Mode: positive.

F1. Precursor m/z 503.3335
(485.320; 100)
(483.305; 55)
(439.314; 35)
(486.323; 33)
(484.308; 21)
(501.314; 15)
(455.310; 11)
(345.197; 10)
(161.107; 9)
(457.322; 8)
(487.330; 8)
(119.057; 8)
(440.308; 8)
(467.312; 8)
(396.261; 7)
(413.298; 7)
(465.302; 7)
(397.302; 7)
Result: Not annotated. Eluted at 4.8 min.

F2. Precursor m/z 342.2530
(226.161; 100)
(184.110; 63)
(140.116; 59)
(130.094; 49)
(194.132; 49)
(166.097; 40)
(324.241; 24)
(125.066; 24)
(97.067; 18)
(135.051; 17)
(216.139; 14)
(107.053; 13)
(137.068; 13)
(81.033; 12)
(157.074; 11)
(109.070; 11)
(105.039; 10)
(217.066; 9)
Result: Mass differences fit H2O to 324.241. By mass alone: 81.033 C5H5O+. Eluted at 3.9 min.

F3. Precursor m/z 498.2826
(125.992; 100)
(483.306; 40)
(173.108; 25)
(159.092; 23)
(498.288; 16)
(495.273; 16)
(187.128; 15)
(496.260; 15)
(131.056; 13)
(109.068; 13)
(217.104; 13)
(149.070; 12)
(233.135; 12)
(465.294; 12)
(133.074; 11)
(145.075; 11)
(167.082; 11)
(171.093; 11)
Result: By mass alone: 167.082 C8H11N2O2+, 159.092 C10H11N2+. Eluted at 3.8 min.

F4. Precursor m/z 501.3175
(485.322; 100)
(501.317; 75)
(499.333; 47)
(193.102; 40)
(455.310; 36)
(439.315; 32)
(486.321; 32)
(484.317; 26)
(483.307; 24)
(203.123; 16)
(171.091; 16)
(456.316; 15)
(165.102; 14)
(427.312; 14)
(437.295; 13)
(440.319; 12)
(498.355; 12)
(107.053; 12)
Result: Mass differences fit H2O to 483.307. By mass alone: 171.091 C11H11N2+. Eluted at 4.8 min.

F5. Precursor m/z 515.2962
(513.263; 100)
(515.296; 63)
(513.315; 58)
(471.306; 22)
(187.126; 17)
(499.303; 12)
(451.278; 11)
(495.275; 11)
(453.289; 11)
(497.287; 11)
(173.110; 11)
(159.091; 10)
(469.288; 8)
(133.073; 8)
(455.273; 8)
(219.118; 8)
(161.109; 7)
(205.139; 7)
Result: Mass differences fit CO2 to 471.306, CH2O2 + H2O to 451.278. By mass alone: 159.091 C10H11N2+. Eluted at 4.0 min.

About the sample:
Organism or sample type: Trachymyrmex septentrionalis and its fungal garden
MS platform: impact HD
Study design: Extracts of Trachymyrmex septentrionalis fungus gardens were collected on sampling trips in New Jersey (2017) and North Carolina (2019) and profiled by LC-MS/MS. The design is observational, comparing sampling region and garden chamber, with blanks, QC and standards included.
Latitude and longitude as deposited: 39.87 N, 74.53 W
Extract: dichloromethane:methanol 2:1
Material: fungus garden
Project: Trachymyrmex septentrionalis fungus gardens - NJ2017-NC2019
Keywords: Trachymyrmex septentrionalis, Fungus garden, Fungus-growing ants
